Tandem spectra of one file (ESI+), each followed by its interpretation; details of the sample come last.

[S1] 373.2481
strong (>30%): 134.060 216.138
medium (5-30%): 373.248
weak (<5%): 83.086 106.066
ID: Likely formula C22H32N2O3 ([M+H]+, ion C22H33N2O3+). Estimated probability 0.88. Eluted at 6.9 min.
Fragment ions: 134.060 C8H8NO+ | 216.138 C14H18NO+ (loss of C8H15NO2) | 373.248 C22H33N2O3+ (precursor)

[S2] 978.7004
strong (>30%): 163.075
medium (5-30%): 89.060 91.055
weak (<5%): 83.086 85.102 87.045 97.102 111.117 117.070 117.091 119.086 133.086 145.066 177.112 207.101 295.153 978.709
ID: Fragments with one fitting formula: 91.055 C7H7+, 89.060 C4H9O2+. Commonly read as 91.055 (benzyl or tropylium), though other structures fit. Eluted at 7.0 min.

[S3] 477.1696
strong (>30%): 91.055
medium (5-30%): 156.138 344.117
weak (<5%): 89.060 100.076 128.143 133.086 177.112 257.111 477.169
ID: Fragments with one fitting formula: 91.055 C7H7+. Commonly read as 91.055 (benzyl or tropylium), though other structures fit. Candidate ion formulas, none certain: C19H29N2O12+ (100% of fragment height). Eluted at 7.1 min.

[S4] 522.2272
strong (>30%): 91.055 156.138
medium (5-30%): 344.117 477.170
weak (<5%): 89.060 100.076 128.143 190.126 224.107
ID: Precursor loses C2H7N to 477.170. Fragments with one fitting formula: 91.055 C7H7+. Commonly read as 91.055 (benzyl or tropylium), though other structures fit. Eluted at 7.1 min.

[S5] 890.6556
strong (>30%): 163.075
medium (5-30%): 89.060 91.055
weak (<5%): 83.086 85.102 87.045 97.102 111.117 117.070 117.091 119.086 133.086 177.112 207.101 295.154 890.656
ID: Fragments with one fitting formula: 91.055 C7H7+, 89.060 C4H9O2+. Commonly read as 91.055 (benzyl or tropylium), though other structures fit. Eluted at 7.1 min.

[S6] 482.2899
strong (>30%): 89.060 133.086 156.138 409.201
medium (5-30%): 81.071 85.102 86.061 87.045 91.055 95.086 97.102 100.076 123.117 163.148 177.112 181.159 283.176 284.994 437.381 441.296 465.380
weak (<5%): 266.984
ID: Fragments with one fitting formula: 163.148 C12H19+, 123.117 C9H15+, 100.076 C5H10NO+, 97.102 C7H13+, 95.086 C7H11+, 91.055 C7H7+, 89.060 C4H9O2+, 87.045 C4H7O2+, 86.061 C4H8NO+, 85.102 C6H13+, 81.071 C6H9+. Commonly read as 89.060 (polyethylene glycol unit), though other structures fit. Candidate ion formulas, none certain: C22H45NO8P+ (82% of fragment height). Eluted at 7.2 min.

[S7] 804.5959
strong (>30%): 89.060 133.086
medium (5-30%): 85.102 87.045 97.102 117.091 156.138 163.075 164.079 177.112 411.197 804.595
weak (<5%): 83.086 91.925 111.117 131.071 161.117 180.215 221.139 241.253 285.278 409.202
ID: Fragments with one fitting formula: 97.102 C7H13+, 89.060 C4H9O2+, 87.045 C4H7O2+, 85.102 C6H13+. Commonly read as 89.060 (polyethylene glycol unit), though other structures fit. Eluted at 7.2 min.

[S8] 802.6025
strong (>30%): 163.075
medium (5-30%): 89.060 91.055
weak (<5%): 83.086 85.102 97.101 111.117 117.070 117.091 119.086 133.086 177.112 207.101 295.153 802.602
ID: Fragments with one fitting formula: 91.055 C7H7+, 89.060 C4H9O2+. Eluted at 7.3 min.

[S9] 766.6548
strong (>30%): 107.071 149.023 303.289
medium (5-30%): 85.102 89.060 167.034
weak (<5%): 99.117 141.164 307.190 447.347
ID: Fragments with one fitting formula: 107.071 C4H11O3+, 89.060 C4H9O2+, 85.102 C6H13+. Commonly read as 89.060 (polyethylene glycol unit), though other structures fit. Eluted at 7.3 min.

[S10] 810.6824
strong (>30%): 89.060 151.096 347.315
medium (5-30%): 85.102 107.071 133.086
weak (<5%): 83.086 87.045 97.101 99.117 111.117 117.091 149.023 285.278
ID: Fragments with one fitting formula: 107.071 C4H11O3+, 89.060 C4H9O2+, 85.102 C6H13+. Commonly read as 89.060 (polyethylene glycol unit), though other structures fit. Eluted at 7.4 min.

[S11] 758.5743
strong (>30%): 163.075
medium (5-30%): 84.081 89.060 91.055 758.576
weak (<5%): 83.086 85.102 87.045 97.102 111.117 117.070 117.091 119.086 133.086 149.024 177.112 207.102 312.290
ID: Fragments with one fitting formula: 91.055 C7H7+, 89.060 C4H9O2+, 84.081 C5H10N+. Candidate ion formulas, none certain: C42H80NO10+ (100% of fragment height); C42H81NO8P+ (100% of fragment height). Eluted at 7.4 min.

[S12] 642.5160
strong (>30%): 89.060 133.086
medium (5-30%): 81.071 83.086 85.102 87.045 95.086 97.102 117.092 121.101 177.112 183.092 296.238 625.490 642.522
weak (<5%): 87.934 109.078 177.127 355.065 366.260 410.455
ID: Ion formula probably C33H72NO10+. This spectrum alone may not be enough to confirm it. Estimated probability 0.51. Eluted at 7.5 min.
Chance of each structure for C33H68O10 [M+NH4]+: CCCCCCCCCCCCCCCOCCOCCOCCOCCOCCOCCOCCOCCOCCO 0.21 | not listed 0.79
Fragment ions: 81.071 C6H9+ | 83.086 C6H11+ | 85.102 C6H13+ | 87.045 C4H7O2+ | 89.060 C4H9O2+ | 95.086 C7H11+ | 97.102 C7H13+ | 117.092 C6H13O2+ | 121.101 C9H13+ | 133.086 C6H13O3+ | 177.112 C8H17O4+ | 177.127 C12H17O+ | 296.238 C21H30N+ | 625.490 C33H69O10+ (loss of NH3) | 642.522 C33H72NO10+ (precursor)

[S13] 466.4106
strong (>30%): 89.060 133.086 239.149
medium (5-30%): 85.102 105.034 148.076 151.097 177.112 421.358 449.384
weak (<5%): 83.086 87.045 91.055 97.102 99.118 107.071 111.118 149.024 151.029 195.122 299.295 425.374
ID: Tentatively CCCCCCCCCCCCCCCOCCOCCOCCOCCOCCO or a related isomer (C25H52O6, [M+NH4]+). Likely class: Organooxygen compounds. Estimated probability 0.53. Eluted at 7.5 min.
Chance of each structure for C25H52O6 [M+NH4]+: CCCCCCCCCCCCCCCOCCOCCOCCOCCOCCO 0.53 | not listed 0.47
Fragment ions: 85.102 C6H13+ | 97.102 C7H13+ | 105.034 C7H5O+ | 151.097 C6H15O4+ | 239.149 C10H23O6+ | 449.384 C25H53O6+ (loss of NH3)

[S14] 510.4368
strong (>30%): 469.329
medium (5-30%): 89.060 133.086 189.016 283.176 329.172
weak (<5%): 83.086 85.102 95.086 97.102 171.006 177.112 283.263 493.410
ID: Ion formula probably C27H60NO7+. This spectrum alone may not be enough to confirm it. Much of the strong signal is not assigned to this ion. Eluted at 7.5 min.

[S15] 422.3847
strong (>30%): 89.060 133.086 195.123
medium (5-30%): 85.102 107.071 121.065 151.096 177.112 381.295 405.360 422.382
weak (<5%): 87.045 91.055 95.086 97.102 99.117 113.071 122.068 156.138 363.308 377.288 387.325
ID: Tentatively 2-[2-[2-(2-pentadecoxyethoxy)ethoxy]ethoxy]ethanol, CCCCCCCCCCCCCCCOCCOCCOCCOCCO or a related isomer (C23H48O5, [M+NH4]+). Likely class: Organooxygen compounds. Estimated probability 0.50. Eluted at 7.5 min.
Chance of each structure for C23H48O5 [M+NH4]+: 2-[2-[2-(2-pentadecoxyethoxy)ethoxy]ethoxy]ethanol, CCCCCCCCCCCCCCCOCCOCCOCCOCCO 0.50 | not listed 0.50
Fragment ions: 85.102 C6H13+ | 87.045 C4H7O2+ | 107.071 C4H11O3+ | 121.065 C8H9O+ | 151.096 C6H15O4+ | 195.123 C8H19O5+ | 405.360 C23H49O5+ (loss of NH3) | 422.382 C23H52NO5+ (precursor)

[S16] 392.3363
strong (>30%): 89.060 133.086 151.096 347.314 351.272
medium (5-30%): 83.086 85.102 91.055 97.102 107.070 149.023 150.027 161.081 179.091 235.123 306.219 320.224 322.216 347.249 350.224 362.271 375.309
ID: Ion formula probably C21H46NO5+. Estimated probability 0.57. Eluted at 7.5 min.
Fragment ions: 83.086 C6H11+ | 85.102 C6H13+ | 91.055 C7H7+ | 97.102 C7H13+ | 107.070 C4H11O3+ | 151.096 C6H15O4+ | 161.081 C7H13O4+ | 179.091 C7H15O5+ | 347.314 C20H43O4+ (loss of CH3NO) | 375.309 C21H43O5+ (loss of NH3)

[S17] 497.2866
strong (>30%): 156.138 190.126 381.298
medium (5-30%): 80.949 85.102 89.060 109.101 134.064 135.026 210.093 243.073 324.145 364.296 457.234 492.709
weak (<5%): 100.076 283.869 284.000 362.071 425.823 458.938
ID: Ion formula probably C28H42NaO6+. This ion alone may not settle the call. Much of the strong signal is not assigned to this ion. Eluted at 7.5 min.

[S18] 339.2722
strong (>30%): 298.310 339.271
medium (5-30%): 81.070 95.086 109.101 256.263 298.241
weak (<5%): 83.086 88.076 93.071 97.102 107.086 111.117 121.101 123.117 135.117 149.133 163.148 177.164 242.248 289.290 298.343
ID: Fragments with one fitting formula: 109.101 C8H13+, 95.086 C7H11+, 81.070 C6H9+. Eluted at 7.5 min.

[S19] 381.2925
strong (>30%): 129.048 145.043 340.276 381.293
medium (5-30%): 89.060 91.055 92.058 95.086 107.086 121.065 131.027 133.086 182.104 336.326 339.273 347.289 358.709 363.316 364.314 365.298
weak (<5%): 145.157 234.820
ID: Fragments with one fitting formula: 121.065 C8H9O+, 107.086 C8H11+, 95.086 C7H11+, 91.055 C7H7+, 89.060 C4H9O2+. Commonly read as 91.055 (benzyl or tropylium), 89.060 (polyethylene glycol unit), though other structures fit. Eluted at 7.6 min.

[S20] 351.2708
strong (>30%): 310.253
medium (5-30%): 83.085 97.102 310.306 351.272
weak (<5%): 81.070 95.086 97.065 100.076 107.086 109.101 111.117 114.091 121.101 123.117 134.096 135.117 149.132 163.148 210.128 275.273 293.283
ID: Fragments with one fitting formula: 97.102 C7H13+, 83.085 C6H11+. Eluted at 7.6 min.

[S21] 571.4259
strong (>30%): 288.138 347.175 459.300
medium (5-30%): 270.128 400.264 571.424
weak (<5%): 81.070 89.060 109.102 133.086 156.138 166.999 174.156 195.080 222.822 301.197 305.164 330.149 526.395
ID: Candidate ion formulas, none certain: C38H55N2O2+ (88% of fragment height). Eluted at 7.6 min.

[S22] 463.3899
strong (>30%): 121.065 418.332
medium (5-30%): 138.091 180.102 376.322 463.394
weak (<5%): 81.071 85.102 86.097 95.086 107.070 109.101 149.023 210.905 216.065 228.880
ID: Ion formula probably C28H51N2O3+. Estimated probability 0.77. Eluted at 7.6 min.
Fragment ions: 121.065 C8H9O+ | 138.091 C8H12NO+ | 180.102 C10H14NO2+ | 376.322 C24H42NO2+ (loss of C4H9NO) | 418.332 C26H44NO3+ (loss of C2H7N) | 463.394 C28H51N2O3+ (precursor)

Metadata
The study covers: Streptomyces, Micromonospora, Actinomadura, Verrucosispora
Instrument: Q Exactive
Preparation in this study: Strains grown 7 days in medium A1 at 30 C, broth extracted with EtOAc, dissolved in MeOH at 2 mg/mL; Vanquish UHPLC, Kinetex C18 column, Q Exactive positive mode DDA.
Medium: medium A1
Time: 7 days
Material: bacterial culture crude extract
Extract: ethyl acetate
Method: Q Exactive, C18, positive mode
Strain: PTE-031
Dataset: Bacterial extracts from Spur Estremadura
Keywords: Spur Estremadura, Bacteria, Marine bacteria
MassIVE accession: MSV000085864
